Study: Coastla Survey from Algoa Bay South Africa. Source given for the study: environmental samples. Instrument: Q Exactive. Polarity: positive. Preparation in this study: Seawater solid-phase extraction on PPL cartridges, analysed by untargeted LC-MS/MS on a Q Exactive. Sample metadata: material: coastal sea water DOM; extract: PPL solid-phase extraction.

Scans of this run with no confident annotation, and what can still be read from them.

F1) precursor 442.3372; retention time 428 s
87.0446 57 C4H7O2+
99.0810 82 C6H11O+
115.0756 177 C6H11O2+
117.0549 780 C5H9O3+
117.0912 999 C6H13O2+
131.0704 891 C6H11O3+
145.0859 195 C7H13O3+
151.0730 150
165.0886 183
175.1329 392 C9H19O3+
195.0993 154
233.1747 167 C12H25O4+
347.1481 80
361.1633 62
375.1413 64
375.1805 63
379.1738 59
389.2003 60
393.1502 94
407.1677 111
407.2068 74
425.3112 140 C21H45O8+
Tentatively PPG (7), CC(O)COC(C)COC(C)COC(C)COC(C)COC(C)COC(C)CO or a related isomer (C21H44O8, [M+NH4]+). Class: Organooxygen compounds.
Structure candidates for C21H44O8 [M+NH4]+, most likely first: PPG (7), CC(O)COC(C)COC(C)COC(C)COC(C)COC(C)COC(C)CO (39%); OCCCOCCCOCCCOCCCOCCCOCCCOCCCO (16%); none of these (45%)

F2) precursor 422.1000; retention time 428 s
230.0364 26
258.0314 225 C14H9ClNO2+
280.0602 96
286.0262 999 C15H9ClNO3+
298.0261 14
303.0289 22
304.0367 414 C15H11ClNO4+
314.0577 17
316.0369 49 C16H11ClNO4+
318.0524 199 C16H13ClNO4+
332.0680 102 C17H15ClNO4+
334.0468 10
348.0630 113 C17H15ClNO5+
376.0579 288 C18H15ClNO6+
422.0998 190 C20H21ClNO7+ precursor
Tentatively O-Des[2-aminoethyl]-O-carboxymethyl dehydroamlodipine, CCOC(=O)c1c(COCC(=O)O)nc(C)c(C(=O)OC)c1-c1ccccc1Cl (C20H20ClNO7, [M+H]+). Class: Benzene and substituted derivatives.
Structure candidates for C20H20ClNO7 [M+H]+, most likely first: O-Des[2-aminoethyl]-O-carboxymethyl dehydroamlodipine, CCOC(=O)c1c(COCC(=O)O)nc(C)c(C(=O)OC)c1-c1ccccc1Cl (65%); CCOC(=O)c1c(COCC(=O)OC)nc(C)c(C(=O)O)c1-c1ccccc1Cl (in silico) (3%); none of these (32%)

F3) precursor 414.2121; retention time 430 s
123.0806 340 C8H11O+
131.0705 463 C6H11O3+
231.1377 334 C15H19O2+
245.1174 388
259.1335 417
273.1483 340 C17H21O3+
287.1277 454 C17H19O4+
301.1433 534 C18H21O4+
305.1381 445 C17H21O5+
319.1542 772 C18H23O5+
329.1381 350 C19H21O5+
333.1696 505 C19H25O5+
337.1645 363 C18H25O6+
347.1487 721 C19H23O6+
347.1862 333
351.1802 460 C19H27O6+
361.1638 478
361.2017 385
365.1591 794 C19H25O7+
379.1743 999
379.2133 361
397.1884 491
Ion C20H32NO8+, likely [M+NH4]+ of C20H28O8; structure open.

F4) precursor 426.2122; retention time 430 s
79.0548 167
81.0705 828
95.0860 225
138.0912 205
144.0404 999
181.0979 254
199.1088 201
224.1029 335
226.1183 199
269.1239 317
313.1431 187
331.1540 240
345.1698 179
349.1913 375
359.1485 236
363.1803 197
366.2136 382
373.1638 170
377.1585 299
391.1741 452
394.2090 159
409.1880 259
The ion is C21H32NO8+.

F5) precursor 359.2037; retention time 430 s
81.0705 12
93.0704 12
95.0860 12
103.0394 19
107.0859 13
109.0651 11
119.0856 11
123.0808 12
133.1013 11
135.0803 11
145.1008 11
177.0883 999 C7H9N6+
193.1194 13
207.0989 293
253.1414 21
267.1400 10
281.1162 11
283.1519 29
299.1305 10
299.1635 10
341.1388 15
341.1769 14
The ion is C14H27N6O5+. Class: Organonitrogen compounds. This scan alone may not settle the call.
Structure candidates for C14H28N6O6 [M+H-H2O]+, most likely first: COCN(CO)c1nc(N(COC)COC)nc(N(COC)COC)n1 (30%); none of these (70%)

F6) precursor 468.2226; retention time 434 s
97.0653 372 C6H9O+
119.0860 408 C9H11+
123.0807 445 C8H11O+
133.1014 383 C10H13+
135.0805 444 C9H11O+
165.0910 383 C10H13O2+
177.0911 370 C11H13O2+
208.0952 378
327.1592 405 C20H23O4+
355.1536 490 C21H23O5+
355.1910 371 C22H27O4+
373.1649 736 C21H25O6+
387.1804 668 C22H27O6+
401.1560 670
405.1920 499 C22H29O7+
415.1633 445
415.2207 504 C20H33NO8+•
419.1656 776
433.1807 999
433.2288 387
451.1974 657 C23H31O9+
468.2243 435 C23H34NO9+ precursor
The ion is C23H34NO9+.

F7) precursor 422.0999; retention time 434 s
230.0368 23
258.0317 214 C14H9ClNO2+
280.0603 90
286.0265 999 C15H9ClNO3+
303.0292 19
304.0371 386 C15H11ClNO4+
309.1482 16
316.0371 38
318.0528 202 C16H13ClNO4+
327.1589 24
332.0681 98 C17H15ClNO4+
341.1743 24
345.1704 15
348.0634 117 C17H15ClNO5+
355.1533 18
359.1852 24
369.1696 26
373.1659 22
376.0583 272 C18H15ClNO6+
387.1800 50
405.1927 44
422.0999 174 C20H21ClNO7+ precursor
Tentatively O-Des[2-aminoethyl]-O-carboxymethyl dehydroamlodipine, CCOC(=O)c1c(COCC(=O)O)nc(C)c(C(=O)OC)c1-c1ccccc1Cl (C20H20ClNO7, [M+H]+). Class: Benzene and substituted derivatives.
Structure candidates for C20H20ClNO7 [M+H]+, most likely first: O-Des[2-aminoethyl]-O-carboxymethyl dehydroamlodipine, CCOC(=O)c1c(COCC(=O)O)nc(C)c(C(=O)OC)c1-c1ccccc1Cl (64%); CCOC(=O)c1c(COCC(=O)OC)nc(C)c(C(=O)O)c1-c1ccccc1Cl (in silico) (3%); none of these (33%)

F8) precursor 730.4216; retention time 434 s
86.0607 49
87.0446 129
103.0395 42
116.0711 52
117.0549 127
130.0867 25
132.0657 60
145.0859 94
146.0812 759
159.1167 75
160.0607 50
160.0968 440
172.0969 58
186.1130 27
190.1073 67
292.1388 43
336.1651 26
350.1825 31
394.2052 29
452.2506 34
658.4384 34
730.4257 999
Candidate ion formulas, none certain: C33H64NO16+ 0.71. If C33H64NO16+: peaks explained: 658.4384 C31H64NO13+, 452.2506 C20H38NO10+, 292.1388 C12H22NO7+, 190.1073 C8H16NO4+, 172.0969 C8H14NO3+, 160.0968 C7H14NO3+, 160.0607 C6H10NO4+, 159.1167 C12H15+, 145.0859 C7H13O3+, 117.0549 C5H9O3+, 103.0395 C4H7O3+, 87.0446 C4H7O2+. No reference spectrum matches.

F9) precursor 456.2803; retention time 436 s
87.0446 45 C4H7O2+
101.0602 84 C5H9O2+
103.0394 98 C4H7O3+
103.0757 105 C5H11O2+
107.0858 37
115.0757 48 C6H11O2+
117.0549 863 C5H9O3+
117.0912 84 C6H13O2+
131.0704 999 C6H11O3+
143.0702 44 C7H11O3+
145.0860 353 C7H13O3+
161.0809 61 C7H13O4+
175.0975 44 C8H15O4+
189.1122 45 C9H17O4+
343.1537 44
361.1640 53
375.1820 42
389.1584 62
403.1684 43
407.1705 63
421.1828 82
439.2005 43
Ion C20H42NO10+, likely [M+NH4]+ of C20H38O10; structure open.

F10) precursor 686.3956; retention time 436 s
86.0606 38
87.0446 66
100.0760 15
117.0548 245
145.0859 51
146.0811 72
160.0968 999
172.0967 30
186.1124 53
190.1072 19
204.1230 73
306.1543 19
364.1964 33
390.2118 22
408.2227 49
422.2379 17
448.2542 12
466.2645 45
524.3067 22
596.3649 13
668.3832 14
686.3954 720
Candidate ion formulas, none certain: C31H60NO15+ 0.68; C35H62NO8P2+ 0.30. If C31H60NO15+: assigned ions: 466.2645 C21H40NO10+, 408.2227 C18H34NO9+, 204.1230 C9H18NO4+, 186.1124 C9H16NO3+, 160.0968 C7H14NO3+, 146.0811 C6H12NO3+, 145.0859 C7H13O3+, 117.0548 C5H9O3+, 87.0446 C4H7O2+. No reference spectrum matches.

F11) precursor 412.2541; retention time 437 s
87.0446 94 C4H7O2+
116.0709 52
117.0549 147 C5H9O3+
131.0704 242 C6H11O3+
145.0859 999 C7H13O3+
157.0860 34
289.1426 32
299.1634 34
317.1373 52
317.1740 36
331.1528 34
331.1898 35
335.1478 35
345.1319 38
345.1692 41
349.1628 40
359.1843 42
363.1418 61
363.1803 34
377.1568 75
377.1956 65
395.1675 53
Ion C18H38NO9+, likely [M+NH4]+ of C18H34O9; structure open. This scan alone may not settle the call.

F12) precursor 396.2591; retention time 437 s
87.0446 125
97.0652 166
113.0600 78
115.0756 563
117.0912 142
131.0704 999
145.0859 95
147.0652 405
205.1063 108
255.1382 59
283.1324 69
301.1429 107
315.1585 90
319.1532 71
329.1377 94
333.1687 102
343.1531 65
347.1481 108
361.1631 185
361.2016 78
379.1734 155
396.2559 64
Candidate ion formulas, none certain: C18H38NO8+ 0.71. The first would be C18H34O8 as [M+NH4]+. If C18H38NO8+: fragments: 205.1063 C9H17O5+, 147.0652 C6H11O4+, 145.0859 C7H13O3+, 131.0704 C6H11O3+, 117.0912 C6H13O2+, 115.0756 C6H11O2+, 113.0600 C6H9O2+, 97.0652 C6H9O+, 87.0446 C4H7O2+. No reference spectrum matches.

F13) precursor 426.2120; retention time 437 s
81.0705 551 C6H9+
123.0807 284 C8H11O+
144.0404 407
229.1218 284 C15H17O2+
243.1380 293 C16H19O2+
271.1325 394
285.1481 313 C18H21O3+
299.1277 299 C18H19O4+
313.1430 459 C19H21O4+
313.1796 285 C20H25O3+
317.1377 296
331.1535 662 C19H23O5+
345.1691 422
349.1649 286 C19H25O6+
359.1481 604
363.1797 474 C20H27O6+
373.1630 379
373.2009 415
377.1587 800
391.1740 999
391.2136 302
409.1881 643
Ion C21H32NO8+, likely [M+NH4]+ of C21H28O8; structure open.

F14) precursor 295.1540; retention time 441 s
91.0547 250 C7H7+
105.0703 554 C8H9+
107.0859 254 C8H11+
119.0857 245 C9H11+
133.1013 999 C10H13+
147.1168 247 C11H15+
157.1012 259 C12H13+
161.0961 458 C11H13O+
175.1118 476 C12H15O+
179.1066 382 C11H15O2+
189.1273 384 C13H17O+
203.1065 427 C13H15O2+
217.1224 803 C14H17O2+
219.0571 681
221.1168 260 C13H17O3+
235.0524 472
235.1327 591 C14H19O3+
245.1171 438 C15H17O3+
249.1487 305 C15H21O3+
263.1277 547 C15H19O4+
277.1432 419 C16H21O4+
295.1561 448 C16H23O5+ precursor
Ion C16H23O5+, likely [M+H]+ of C16H22O5; structure open.

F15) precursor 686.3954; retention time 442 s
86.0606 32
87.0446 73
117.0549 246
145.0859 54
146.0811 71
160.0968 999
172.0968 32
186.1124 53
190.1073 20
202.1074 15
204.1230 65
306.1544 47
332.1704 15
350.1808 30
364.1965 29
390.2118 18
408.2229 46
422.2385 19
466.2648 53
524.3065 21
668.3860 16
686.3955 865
Candidate ion formulas, none certain: C31H60NO15+ 0.89. If C31H60NO15+: main product ions: 466.2648 C21H40NO10+, 408.2229 C18H34NO9+, 306.1544 C13H24NO7+, 204.1230 C9H18NO4+, 186.1124 C9H16NO3+, 160.0968 C7H14NO3+, 146.0811 C6H12NO3+, 145.0859 C7H13O3+, 117.0549 C5H9O3+, 87.0446 C4H7O2+. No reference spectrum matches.

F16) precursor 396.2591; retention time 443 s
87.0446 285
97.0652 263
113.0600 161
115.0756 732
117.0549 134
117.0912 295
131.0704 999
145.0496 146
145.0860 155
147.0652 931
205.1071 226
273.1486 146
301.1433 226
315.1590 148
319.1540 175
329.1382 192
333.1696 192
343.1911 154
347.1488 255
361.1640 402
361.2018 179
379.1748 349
Candidate ion formulas, none certain: C18H38NO8+ 0.51. The first would be C18H34O8 as [M+NH4]+. If C18H38NO8+: peaks explained: 205.1071 C9H17O5+, 147.0652 C6H11O4+, 145.0860 C7H13O3+, 145.0496 C6H9O4+, 131.0704 C6H11O3+, 117.0912 C6H13O2+, 117.0549 C5H9O3+, 115.0756 C6H11O2+, 113.0600 C6H9O2+, 97.0652 C6H9O+, 87.0446 C4H7O2+. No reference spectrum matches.

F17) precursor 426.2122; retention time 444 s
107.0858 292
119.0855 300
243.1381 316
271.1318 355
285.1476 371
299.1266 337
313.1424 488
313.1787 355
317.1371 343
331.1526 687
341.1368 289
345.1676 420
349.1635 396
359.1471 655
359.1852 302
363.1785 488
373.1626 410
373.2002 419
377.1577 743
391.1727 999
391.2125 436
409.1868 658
The ion is C21H32NO8+. This scan alone may not settle the call.

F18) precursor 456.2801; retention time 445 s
87.0446 52 C4H7O2+
101.0601 46 C5H9O2+
103.0394 58 C4H7O3+
109.0652 29
115.0757 40
117.0549 273 C5H9O3+
117.0912 108 C6H13O2+
131.0704 999 C6H11O3+
143.0702 27
145.0859 328 C7H13O3+
161.0810 67 C7H13O4+
175.1329 50 C9H19O3+
189.0758 48 C8H13O5+
189.1121 35
207.1017 57 C12H15O3+
343.1536 30
361.1640 35
389.1548 41
403.1677 28
407.1686 48
421.1820 62
439.1999 32
Ion C20H42NO10+, likely [M+NH4]+ of C20H38O10; structure open.

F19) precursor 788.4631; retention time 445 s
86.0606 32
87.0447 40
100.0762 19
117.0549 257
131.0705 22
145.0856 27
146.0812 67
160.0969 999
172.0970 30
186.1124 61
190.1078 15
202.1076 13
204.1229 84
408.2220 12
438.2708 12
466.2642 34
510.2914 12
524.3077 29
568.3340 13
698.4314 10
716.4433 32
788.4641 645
Small ions: 160.0969 C7H14NO3+, 146.0812 C6H12NO3+, 117.0549 C5H9O3+. No confident formula. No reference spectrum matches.

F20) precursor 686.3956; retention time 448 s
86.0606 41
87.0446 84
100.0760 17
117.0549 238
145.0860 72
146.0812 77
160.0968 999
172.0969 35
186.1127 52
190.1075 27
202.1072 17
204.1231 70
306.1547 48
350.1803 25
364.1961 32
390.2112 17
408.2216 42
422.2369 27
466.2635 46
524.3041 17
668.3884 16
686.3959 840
Small ions: 160.0968 C7H14NO3+, 146.0812 C6H12NO3+, 145.0860 C7H13O3+, 117.0549 C5H9O3+, 87.0446 C4H7O2+. No confident formula. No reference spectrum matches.

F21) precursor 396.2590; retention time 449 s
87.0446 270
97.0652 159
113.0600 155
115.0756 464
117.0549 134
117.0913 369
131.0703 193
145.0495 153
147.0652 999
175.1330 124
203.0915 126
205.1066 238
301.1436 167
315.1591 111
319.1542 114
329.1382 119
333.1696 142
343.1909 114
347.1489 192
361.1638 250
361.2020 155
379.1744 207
Small ions: 147.0652 C6H11O4+, 145.0495 C6H9O4+, 131.0703 C6H11O3+, 117.0913 C6H13O2+, 117.0549 C5H9O3+, 115.0756 C6H11O2+, 113.0600 C6H9O2+, 97.0652 C6H9O+, 87.0446 C4H7O2+. Candidate ion formulas, none certain: C18H38NO8+ 0.36. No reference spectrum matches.

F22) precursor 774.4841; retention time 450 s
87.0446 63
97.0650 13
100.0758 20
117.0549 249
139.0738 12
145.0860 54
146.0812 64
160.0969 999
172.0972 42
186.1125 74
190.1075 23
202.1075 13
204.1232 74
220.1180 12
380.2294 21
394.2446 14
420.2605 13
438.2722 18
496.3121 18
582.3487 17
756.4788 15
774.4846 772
Small ions: 160.0969 C7H14NO3+, 146.0812 C6H12NO3+, 145.0860 C7H13O3+, 117.0549 C5H9O3+, 87.0446 C4H7O2+. No confident formula. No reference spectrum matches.
